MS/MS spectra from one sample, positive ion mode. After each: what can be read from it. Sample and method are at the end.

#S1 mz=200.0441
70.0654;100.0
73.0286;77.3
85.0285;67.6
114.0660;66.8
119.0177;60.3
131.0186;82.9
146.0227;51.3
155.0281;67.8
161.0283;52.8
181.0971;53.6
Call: Formula: undetermined. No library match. Elutes at 0.3 min.

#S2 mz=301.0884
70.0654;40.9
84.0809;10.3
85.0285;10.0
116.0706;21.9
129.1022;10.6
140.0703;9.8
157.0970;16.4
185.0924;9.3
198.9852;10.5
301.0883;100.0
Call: Fragments with one fitting formula: 85.0285 C4H5O2+, 84.0809 C5H10N+, 70.0654 C4H8N+. Often a marker: 84.0809 (lysine or pipecolate immonium), 70.0654 (proline immonium); isomers are possible. Formula: undetermined. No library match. Elutes at 0.3 min.

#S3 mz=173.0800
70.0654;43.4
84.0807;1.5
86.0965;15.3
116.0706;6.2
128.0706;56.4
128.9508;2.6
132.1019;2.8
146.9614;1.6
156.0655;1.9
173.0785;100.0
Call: Fragments with one fitting formula: 128.0706 C6H10NO2+, 116.0706 C5H10NO2+, 70.0654 C4H8N+. Often a marker: 70.0654 (proline immonium); isomers are possible. Formula: undetermined. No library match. Elutes at 0.4 min.

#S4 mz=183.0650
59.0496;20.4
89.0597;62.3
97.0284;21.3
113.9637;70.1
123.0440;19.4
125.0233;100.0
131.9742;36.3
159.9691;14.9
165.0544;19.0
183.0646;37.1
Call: Mass differences fit H2O to 165.0544, C2H4O2 to 123.0440. Fragments with one fitting formula: 125.0233 C6H5O3+, 123.0440 C7H7O2+, 97.0284 C5H5O2+, 89.0597 C4H9O2+, 59.0496 C3H7O+. Often a marker: 89.0597 (polyethylene glycol unit); isomers are possible. Formula: undetermined. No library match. Elutes at 0.5 min.

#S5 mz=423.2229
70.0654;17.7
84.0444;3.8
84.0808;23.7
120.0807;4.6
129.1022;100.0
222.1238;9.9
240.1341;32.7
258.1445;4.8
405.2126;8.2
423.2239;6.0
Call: Likely Glu-Lys-Phe, NCCCCC(NC(=O)C(N)CCC(=O)O)C(=O)NC(Cc1ccccc1)C(=O)O or a close isomer (C20H30N4O6, [M+H]+). Elutes at 0.6 min.
Peaks: 70.0654: C4H8N+; 84.0808: C5H10N+; 120.0807: C8H10N+; 129.1022: C6H13N2O+; 222.1238: C11H16N3O2+; 240.1341: C11H18N3O3+; 258.1445: C11H20N3O4+; 405.2126: C20H29N4O5+ (H2O lost); 423.2239: precursor
Possible structures for C20H30N4O6 [M+H]+ (probability): Glu-Lys-Phe, NCCCCC(NC(=O)C(N)CCC(=O)O)C(=O)NC(Cc1ccccc1)C(=O)O (0.74); none of these (0.26)

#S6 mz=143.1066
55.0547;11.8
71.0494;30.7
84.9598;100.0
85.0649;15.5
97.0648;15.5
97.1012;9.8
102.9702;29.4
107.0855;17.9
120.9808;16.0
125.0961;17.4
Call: The ion is C8H15O2+. Much of the strong signal is not assigned to this ion. Elutes at 0.7 min.

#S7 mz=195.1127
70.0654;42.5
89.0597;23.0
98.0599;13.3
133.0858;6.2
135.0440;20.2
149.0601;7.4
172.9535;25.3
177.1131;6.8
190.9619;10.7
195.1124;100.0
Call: Likely formula C10H14N2O2 ([M+H]+, ion C10H15N2O2+). Elutes at 0.8 min.
Peaks: 70.0654: C4H8N+; 98.0599: C5H8NO+ (C5H7NO lost); 135.0440: C8H7O2+ (C2H8N2 lost); 149.0601: C9H9O2+ (CH6N2 lost); 195.1124: precursor
Possible structures for C10H14N2O2 [M+H]+ (probability): O=C1C2CCCN2C(=O)C2CCCN12 (0.48); C=CCC1NC(=O)C2CCCN2C1=O (0.03); none of these (0.49)

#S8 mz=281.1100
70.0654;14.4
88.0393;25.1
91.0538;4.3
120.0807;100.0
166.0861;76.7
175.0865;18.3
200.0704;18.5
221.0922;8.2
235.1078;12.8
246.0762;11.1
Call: Tentatively Asp-Phe, NC(CC(=O)O)C(=O)NC(Cc1ccccc1)C(=O)O or a related isomer (C13H16N2O5, [M+H]+). Elutes at 0.9 min.
Peaks: 70.0654: C4H8N+; 88.0393: C3H6NO2+; 91.0538: C7H7+; 120.0807: C8H10N+; 166.0861: C9H12NO2+; 175.0865: C10H11N2O+; 200.0704: C12H10NO2+ (CH7NO3 lost); 221.0922: C11H13N2O3+ (C2H4O2 lost); 235.1078: C12H15N2O3+ (CH2O2 lost); 246.0762: C13H12NO4+ (H2O + NH3 lost)

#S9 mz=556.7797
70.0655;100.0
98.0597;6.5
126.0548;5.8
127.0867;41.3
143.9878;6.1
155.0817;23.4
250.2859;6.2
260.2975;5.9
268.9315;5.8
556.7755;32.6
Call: Fragments with one fitting formula: 155.0817 C7H11N2O2+, 127.0867 C6H11N2O+, 126.0548 C6H8NO2+, 70.0655 C4H8N+. Often a marker: 70.0655 (proline immonium); isomers are possible. Formula: undetermined. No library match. Elutes at 0.9 min.

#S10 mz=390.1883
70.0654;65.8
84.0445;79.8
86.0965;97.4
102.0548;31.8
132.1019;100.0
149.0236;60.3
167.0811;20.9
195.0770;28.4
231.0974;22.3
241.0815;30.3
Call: Tentatively Glu-Glu-Leu, CC(C)CC(NC(=O)C(CCC(=O)O)NC(=O)C(N)CCC(=O)O)C(=O)O or a related isomer (C16H27N3O8, [M+H]+). Elutes at 1.0 min.
Peaks: 70.0654: C4H8N+; 84.0445: C4H6NO+; 86.0965: C5H12N+; 102.0548: C4H8NO2+; 132.1019: C6H14NO2+; 149.0236: C8H5O3+; 167.0811: C8H11N2O2+; 195.0770: C9H11N2O3+; 231.0974: C9H15N2O5+; 241.0815: C10H13N2O5+
Possible structures for C16H27N3O8 [M+H]+ (probability): Glu-Glu-Leu, CC(C)CC(NC(=O)C(CCC(=O)O)NC(=O)C(N)CCC(=O)O)C(=O)O (0.34); Glu-Glu-Ile, CCC(C)C(NC(=O)C(CCC(=O)O)NC(=O)C(N)CCC(=O)O)C(=O)O (0.10); none of these (0.56)

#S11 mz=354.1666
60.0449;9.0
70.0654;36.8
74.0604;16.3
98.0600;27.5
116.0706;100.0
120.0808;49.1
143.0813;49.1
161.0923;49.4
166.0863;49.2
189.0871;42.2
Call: Likely Ser-Thr-Phe, CC(O)C(NC(=O)C(N)CO)C(=O)NC(Cc1ccccc1)C(=O)O or a close isomer (C16H23N3O6, [M+H]+). Elutes at 1.1 min.
Peaks: 60.0449: C2H6NO+; 70.0654: C4H8N+; 74.0604: C3H8NO+; 98.0600: C5H8NO+; 116.0706: C5H10NO2+; 120.0808: C8H10N+; 143.0813: C6H11N2O2+; 161.0923: C6H13N2O3+; 166.0863: C9H12NO2+; 189.0871: C7H13N2O4+
Possible structures for C16H23N3O6 [M+H]+ (probability): Ser-Thr-Phe, CC(O)C(NC(=O)C(N)CO)C(=O)NC(Cc1ccccc1)C(=O)O (0.71); none of these (0.29)

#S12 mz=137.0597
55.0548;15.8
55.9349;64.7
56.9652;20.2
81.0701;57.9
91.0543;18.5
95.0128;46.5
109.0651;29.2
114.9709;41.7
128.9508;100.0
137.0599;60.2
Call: The ion is C8H9O2+. Elutes at 1.3 min.

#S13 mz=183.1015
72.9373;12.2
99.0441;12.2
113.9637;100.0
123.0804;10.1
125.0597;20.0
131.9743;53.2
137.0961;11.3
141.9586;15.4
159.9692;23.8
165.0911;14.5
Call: Likely formula C10H14O3 ([M+H]+, ion C10H15O3+). Much of the strong signal is not assigned to this ion. Elutes at 1.3 min.

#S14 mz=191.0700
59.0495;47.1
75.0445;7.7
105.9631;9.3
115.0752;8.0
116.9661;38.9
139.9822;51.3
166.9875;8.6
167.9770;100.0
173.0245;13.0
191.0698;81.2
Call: Ion formula probably C11H11O3+. This spectrum alone may not be enough to confirm it. Much of the strong signal is not assigned to this ion. Elutes at 1.4 min.

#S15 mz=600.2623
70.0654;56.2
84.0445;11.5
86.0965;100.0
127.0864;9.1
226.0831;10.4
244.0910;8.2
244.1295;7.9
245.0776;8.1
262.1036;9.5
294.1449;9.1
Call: Likely formula C24H37N7O11 ([M+H]+, ion C24H38N7O11+). This scan alone may not settle the call. Elutes at 1.5 min.
Peaks: 70.0654: C4H8N+; 84.0445: C4H6NO+; 86.0965: C5H12N+; 127.0864: C6H11N2O+

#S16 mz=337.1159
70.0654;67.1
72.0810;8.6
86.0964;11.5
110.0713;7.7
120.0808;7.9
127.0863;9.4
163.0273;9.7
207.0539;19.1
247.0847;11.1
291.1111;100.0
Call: Mass differences fit CH2O2 to 291.1111. Fragments with one fitting formula: 120.0808 C8H10N+, 110.0713 C5H8N3+, 86.0964 C5H12N+, 72.0810 C4H10N+, 70.0654 C4H8N+. Often a marker: 70.0654 (proline immonium); isomers are possible. Formula: undetermined. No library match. Elutes at 1.6 min.

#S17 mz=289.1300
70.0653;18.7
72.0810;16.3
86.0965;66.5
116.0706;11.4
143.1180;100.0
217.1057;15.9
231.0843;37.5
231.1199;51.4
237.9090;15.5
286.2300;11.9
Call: Fragments with one fitting formula: 143.1180 C7H15N2O+, 116.0706 C5H10NO2+, 86.0965 C5H12N+, 72.0810 C4H10N+, 70.0653 C4H8N+. Often a marker: 86.0965 (leucine or isoleucine immonium), 70.0653 (proline immonium); isomers are possible. Formula: undetermined. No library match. Elutes at 1.6 min.

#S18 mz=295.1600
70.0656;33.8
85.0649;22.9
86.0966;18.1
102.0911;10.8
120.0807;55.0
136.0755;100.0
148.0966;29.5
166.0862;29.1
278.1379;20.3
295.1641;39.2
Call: Fragments with one fitting formula: 148.0966 C6H14NO3+, 136.0755 C8H10NO+, 120.0807 C8H10N+, 102.0911 C5H12NO+, 86.0966 C5H12N+, 85.0649 C5H9O+, 70.0656 C4H8N+. Often a marker: 136.0755 (tyrosine immonium), 120.0807 (phenylalanine immonium), 86.0966 (leucine or isoleucine immonium); isomers are possible. Formula: undetermined. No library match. Elutes at 1.6 min.

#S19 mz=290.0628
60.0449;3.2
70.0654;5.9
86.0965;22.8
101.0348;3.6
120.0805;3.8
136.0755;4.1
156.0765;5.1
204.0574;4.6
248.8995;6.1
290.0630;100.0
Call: Fragments with one fitting formula: 156.0765 C6H10N3O2+, 136.0755 C8H10NO+, 120.0805 C8H10N+, 101.0348 C3H5N2O2+, 86.0965 C5H12N+, 70.0654 C4H8N+, 60.0449 C2H6NO+. Often a marker: 136.0755 (tyrosine immonium), 120.0805 (phenylalanine immonium), 86.0965 (leucine or isoleucine immonium); isomers are possible. Ranked ion formulas (unconfirmed): C18H12NOS+ (score 0.37, explains 70%); C9H12N3O8+ (score 0.10, explains 79%). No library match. Elutes at 1.9 min.

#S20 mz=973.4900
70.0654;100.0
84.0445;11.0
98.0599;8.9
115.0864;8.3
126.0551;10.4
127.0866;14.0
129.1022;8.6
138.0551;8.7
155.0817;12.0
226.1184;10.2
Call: Fragments with one fitting formula: 155.0817 C7H11N2O2+, 138.0551 C7H8NO2+, 129.1022 C6H13N2O+, 127.0866 C6H11N2O+, 126.0551 C6H8NO2+, 115.0864 C5H11N2O+, 98.0599 C5H8NO+, 84.0445 C4H6NO+, 70.0654 C4H8N+. Often a marker: 70.0654 (proline immonium); isomers are possible. Formula: undetermined. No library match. Elutes at 2.5 min.

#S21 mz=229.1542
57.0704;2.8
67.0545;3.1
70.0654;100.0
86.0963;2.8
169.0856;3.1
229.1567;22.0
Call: Tentatively Pro-ile, CCC(C)C(NC(=O)C1CCCN1)C(=O)O or a related isomer (C11H20N2O3, [M+H]+). Class: Carboxylic acids and derivatives. Elutes at 2.6 min.
Peaks: 70.0654: C4H8N+; 229.1567: precursor
Possible structures for C11H20N2O3 [M+H]+ (probability): Pro-ile, CCC(C)C(NC(=O)C1CCCN1)C(=O)O (0.51); none of these (0.49)

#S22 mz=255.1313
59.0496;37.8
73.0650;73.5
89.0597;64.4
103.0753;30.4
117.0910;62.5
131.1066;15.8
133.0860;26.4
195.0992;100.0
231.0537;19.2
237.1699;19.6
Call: Ion formula probably C10H20N2NaO4+. Elutes at 2.6 min.
Peaks: 59.0496: C3H7O+; 73.0650: C4H9O+; 89.0597: C4H9O2+; 103.0753: C5H11O2+; 117.0910: C6H13O2+; 131.1066: C7H15O2+; 133.0860: C6H13O3+; 195.0992: C9H16NaO3+ (CH4N2O lost)

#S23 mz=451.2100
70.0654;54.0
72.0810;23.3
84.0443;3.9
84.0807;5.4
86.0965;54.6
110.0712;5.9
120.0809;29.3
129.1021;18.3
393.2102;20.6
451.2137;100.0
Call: Fragments with one fitting formula: 129.1021 C6H13N2O+, 120.0809 C8H10N+, 110.0712 C5H8N3+, 86.0965 C5H12N+, 84.0807 C5H10N+, 84.0443 C4H6NO+, 72.0810 C4H10N+, 70.0654 C4H8N+. Often a marker: 120.0809 (phenylalanine immonium), 86.0965 (leucine or isoleucine immonium), 70.0654 (proline immonium); isomers are possible. Formula: undetermined. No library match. Elutes at 2.6 min.

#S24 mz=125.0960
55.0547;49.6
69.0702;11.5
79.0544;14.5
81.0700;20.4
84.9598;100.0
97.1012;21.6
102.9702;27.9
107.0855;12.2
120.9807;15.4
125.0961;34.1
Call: Likely formula C8H12O ([M+H]+, ion C8H13O+). Elutes at 2.7 min.

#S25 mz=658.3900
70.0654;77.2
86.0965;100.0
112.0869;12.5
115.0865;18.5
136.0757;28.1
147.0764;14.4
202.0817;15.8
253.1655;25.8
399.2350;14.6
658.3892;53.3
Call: Fragments with one fitting formula: 147.0764 C5H11N2O3+, 136.0757 C8H10NO+, 115.0865 C5H11N2O+, 112.0869 C5H10N3+, 86.0965 C5H12N+, 70.0654 C4H8N+. Often a marker: 136.0757 (tyrosine immonium), 86.0965 (leucine or isoleucine immonium), 70.0654 (proline immonium); isomers are possible. Formula: undetermined. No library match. Elutes at 2.8 min.

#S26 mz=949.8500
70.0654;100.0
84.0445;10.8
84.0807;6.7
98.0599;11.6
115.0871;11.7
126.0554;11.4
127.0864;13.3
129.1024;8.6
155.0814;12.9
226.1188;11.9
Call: Fragments with one fitting formula: 155.0814 C7H11N2O2+, 129.1024 C6H13N2O+, 127.0864 C6H11N2O+, 126.0554 C6H8NO2+, 115.0871 C5H11N2O+, 98.0599 C5H8NO+, 84.0807 C5H10N+, 84.0445 C4H6NO+, 70.0654 C4H8N+. Often a marker: 70.0654 (proline immonium); isomers are possible. Formula: undetermined. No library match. Elutes at 2.8 min.

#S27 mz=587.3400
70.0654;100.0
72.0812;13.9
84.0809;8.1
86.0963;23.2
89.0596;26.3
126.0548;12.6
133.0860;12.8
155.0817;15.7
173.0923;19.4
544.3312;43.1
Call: Ion formula probably C26H47N6O9+. Elutes at 2.8 min.
Peaks: 70.0654: C4H8N+; 72.0812: C4H10N+; 84.0809: C5H10N+; 86.0963: C5H12N+; 89.0596: C4H9O2+; 126.0548: C6H8NO2+; 133.0860: C6H13O3+; 155.0817: C7H11N2O2+; 173.0923: C7H13N2O3+

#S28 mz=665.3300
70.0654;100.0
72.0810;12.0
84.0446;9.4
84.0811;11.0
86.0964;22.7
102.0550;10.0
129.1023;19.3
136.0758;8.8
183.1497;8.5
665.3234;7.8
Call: Likely formula C32H46N6O8 ([M+Na]+, ion C32H46N6NaO8+). This scan alone may not settle the call. Elutes at 3.0 min.
Peaks: 70.0654: C4H8N+; 72.0810: C4H10N+; 84.0446: C4H6NO+; 84.0811: C5H10N+; 86.0964: C5H12N+; 102.0550: C4H8NO2+; 129.1023: C6H13N2O+; 136.0758: C8H10NO+; 183.1497: C10H19N2O+; 665.3234: precursor
Possible structures for C32H46N6O8 [M+Na]+ (probability): CCC(C)C(NC(=O)C1CCCN1C(=O)CNC(=O)C1CCCN1C(=O)C1CCCN1C(=O)C(N)Cc1ccc(O)cc1)C(=O)O (in silico) (0.06); CC(C)CC(NC(=O)C1CCCN1C(=O)CNC(=O)C1CCCN1C(=O)C1CCCN1C(=O)C(N)Cc1ccc(O)cc1)C(=O)O (in silico) (0.04); none of these (0.90)

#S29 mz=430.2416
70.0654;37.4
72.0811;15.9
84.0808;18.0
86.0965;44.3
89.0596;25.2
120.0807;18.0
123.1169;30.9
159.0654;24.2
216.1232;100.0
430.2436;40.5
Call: Ion formula probably C21H36NO8+. Elutes at 3.1 min.
Peaks: 70.0654: C4H8N+; 72.0811: C4H10N+; 84.0808: C5H10N+; 86.0965: C5H12N+; 89.0596: C4H9O2+; 120.0807: C8H10N+; 123.1169: C9H15+; 159.0654: C7H11O4+; 216.1232: C10H18NO4+; 430.2436: precursor
Possible structures for C21H35NO8 [M+H]+ (probability): CC1(C)CC(OC(=O)CCCC(=O)O)CC(C)(C)N1CCOC(=O)CCCC(=O)O (in silico) (0.14); none of these (0.86)

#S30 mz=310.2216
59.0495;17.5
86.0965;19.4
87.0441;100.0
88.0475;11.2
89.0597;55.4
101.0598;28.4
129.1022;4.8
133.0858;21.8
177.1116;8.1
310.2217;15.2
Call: Likely formula C14H28O6 ([M+NH4]+, ion C14H32NO6+). Elutes at 3.1 min.
Peaks: 59.0495: C3H7O+; 87.0441: C4H7O2+; 89.0597: C4H9O2+; 101.0598: C5H9O2+; 133.0858: C6H13O3+; 177.1116: C8H17O4+; 310.2217: precursor
Possible structures for C14H28O6 [M+NH4]+ (probability): C1COCCCOCCOCCOCCOCCOC1 (in silico) (0.06); C1COCCOCCCOCCOCCOCCOC1 (in silico) (0.06); 2,3-dimethyl-1,4,7,10,13,16-hexaoxacyclooctadecane, CC1OCCOCCOCCOCCOCCOC1C (0.06); CC1COCC(C)OCCOCCOCCOCCO1 (in silico) (0.03); none of these (0.79)

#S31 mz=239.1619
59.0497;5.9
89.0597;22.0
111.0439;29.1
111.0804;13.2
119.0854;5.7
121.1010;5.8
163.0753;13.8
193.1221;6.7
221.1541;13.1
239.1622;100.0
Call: Fragments with one fitting formula: 89.0597 C4H9O2+, 59.0497 C3H7O+. Often a marker: 89.0597 (polyethylene glycol unit); isomers are possible. Formula: undetermined. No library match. Elutes at 3.4 min.

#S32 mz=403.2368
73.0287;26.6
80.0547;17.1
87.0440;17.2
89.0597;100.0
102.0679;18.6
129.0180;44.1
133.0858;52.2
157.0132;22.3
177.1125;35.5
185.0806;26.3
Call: Fragments with one fitting formula: 133.0858 C6H13O3+, 89.0597 C4H9O2+, 87.0440 C4H7O2+, 73.0287 C3H5O2+. Often a marker: 133.0858 (polyethylene glycol unit), 89.0597 (polyethylene glycol unit); isomers are possible. Formula: undetermined. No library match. Elutes at 3.6 min.

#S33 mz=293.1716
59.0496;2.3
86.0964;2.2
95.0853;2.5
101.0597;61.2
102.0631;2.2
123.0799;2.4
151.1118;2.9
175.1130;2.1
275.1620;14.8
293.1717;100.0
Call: Ion formula probably C15H26NaO4+. Elutes at 3.7 min.
Peaks: 95.0853: C7H11+; 101.0597: C5H9O2+; 151.1118: C10H15O+; 275.1620: C15H24NaO3+ (H2O lost); 293.1717: precursor

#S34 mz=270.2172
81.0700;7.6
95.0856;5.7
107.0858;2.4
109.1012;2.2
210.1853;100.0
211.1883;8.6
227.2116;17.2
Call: Likely formula C14H27N3O2 ([M+H]+, ion C14H28N3O2+). Elutes at 3.7 min.
Peaks: 81.0700: C6H9+; 95.0856: C7H11+; 210.1853: C13H24NO+ (CH4N2O lost); 227.2116: C13H27N2O+ (HNCO lost)

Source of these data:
Source: Homo sapiens
Instrument: Q Exactive
Preparation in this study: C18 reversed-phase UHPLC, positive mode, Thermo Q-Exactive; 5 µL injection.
Sample: time: 16:00; method: C18 reversed-phase, positive mode, Q Exactive
Study: SEED - - part 1 Jan 2018
MassIVE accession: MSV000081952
